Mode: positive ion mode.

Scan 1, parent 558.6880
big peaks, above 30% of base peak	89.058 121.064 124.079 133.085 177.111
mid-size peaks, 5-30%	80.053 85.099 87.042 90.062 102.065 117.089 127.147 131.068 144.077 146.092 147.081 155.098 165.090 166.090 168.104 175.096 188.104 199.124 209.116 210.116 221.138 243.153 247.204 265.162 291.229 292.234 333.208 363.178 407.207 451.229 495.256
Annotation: Small ions: 127.147 C9H19+, 102.065 C3H8N3O+. RT = 369 s

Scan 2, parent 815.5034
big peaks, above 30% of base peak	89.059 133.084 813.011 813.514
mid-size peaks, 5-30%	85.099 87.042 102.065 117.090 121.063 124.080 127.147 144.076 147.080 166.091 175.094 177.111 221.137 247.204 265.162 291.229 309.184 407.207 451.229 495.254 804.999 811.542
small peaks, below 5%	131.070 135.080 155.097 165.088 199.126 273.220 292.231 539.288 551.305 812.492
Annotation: Small ions: 144.076 C5H10N3O2+, 89.059 C4H9O2+. RT = 370 s

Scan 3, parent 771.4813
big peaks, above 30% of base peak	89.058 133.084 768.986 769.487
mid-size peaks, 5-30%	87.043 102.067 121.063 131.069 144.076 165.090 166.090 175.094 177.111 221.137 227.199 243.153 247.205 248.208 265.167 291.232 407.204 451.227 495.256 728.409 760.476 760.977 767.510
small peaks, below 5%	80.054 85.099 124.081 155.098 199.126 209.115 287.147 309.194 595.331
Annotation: Best ion formula, uncertain: C39H72NaO13+. This scan alone may not settle the call. RT = 371 s

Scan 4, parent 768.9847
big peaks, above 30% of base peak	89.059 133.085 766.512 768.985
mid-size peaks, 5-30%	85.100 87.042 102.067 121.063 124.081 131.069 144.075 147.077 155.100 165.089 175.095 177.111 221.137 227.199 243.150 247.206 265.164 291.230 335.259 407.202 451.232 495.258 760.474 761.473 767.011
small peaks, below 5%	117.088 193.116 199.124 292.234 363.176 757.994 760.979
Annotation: Small ions: 89.059 C4H9O2+. RT = 371 s

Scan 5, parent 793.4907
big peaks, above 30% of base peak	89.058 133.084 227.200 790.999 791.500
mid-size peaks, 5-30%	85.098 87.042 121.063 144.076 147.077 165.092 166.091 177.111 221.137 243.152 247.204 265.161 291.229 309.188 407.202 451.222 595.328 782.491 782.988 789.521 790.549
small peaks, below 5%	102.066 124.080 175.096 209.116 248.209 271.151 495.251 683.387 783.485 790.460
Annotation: Small ions: 165.092 C10H13O2+, 144.076 C5H10N3O2+. RT = 371 s

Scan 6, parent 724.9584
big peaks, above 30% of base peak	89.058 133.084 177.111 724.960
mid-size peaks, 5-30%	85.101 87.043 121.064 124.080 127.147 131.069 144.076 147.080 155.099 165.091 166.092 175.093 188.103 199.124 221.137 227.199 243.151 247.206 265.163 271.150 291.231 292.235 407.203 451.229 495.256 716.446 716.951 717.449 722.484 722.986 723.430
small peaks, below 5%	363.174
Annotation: Small ions: 127.147 C9H19+, 85.101 C6H13+. RT = 372 s

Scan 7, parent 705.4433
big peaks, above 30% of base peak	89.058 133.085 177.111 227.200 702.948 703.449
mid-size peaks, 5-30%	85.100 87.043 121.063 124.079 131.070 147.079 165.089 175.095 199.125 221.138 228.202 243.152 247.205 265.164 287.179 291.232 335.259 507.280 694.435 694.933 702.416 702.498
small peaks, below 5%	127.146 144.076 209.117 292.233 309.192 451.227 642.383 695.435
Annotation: Small ions: 87.043 C4H7O2+, 85.100 C6H13+. RT = 373 s

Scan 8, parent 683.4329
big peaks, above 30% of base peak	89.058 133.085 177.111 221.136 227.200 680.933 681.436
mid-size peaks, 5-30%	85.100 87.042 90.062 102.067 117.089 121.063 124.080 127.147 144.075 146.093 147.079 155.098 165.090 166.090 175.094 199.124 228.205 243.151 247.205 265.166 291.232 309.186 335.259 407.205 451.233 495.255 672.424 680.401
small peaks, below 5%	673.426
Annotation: Best ion formula, uncertain: C35H64NaO11+. This scan alone may not settle the call. RT = 373 s

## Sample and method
Organism: Homo sapiens
Acquired on: maXis impact HD
Method: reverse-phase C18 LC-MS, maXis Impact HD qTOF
Material: stool (fecal swab)
Extract: 90% ethanol-water
Study: American Gut Phase 1 - Metabolomics
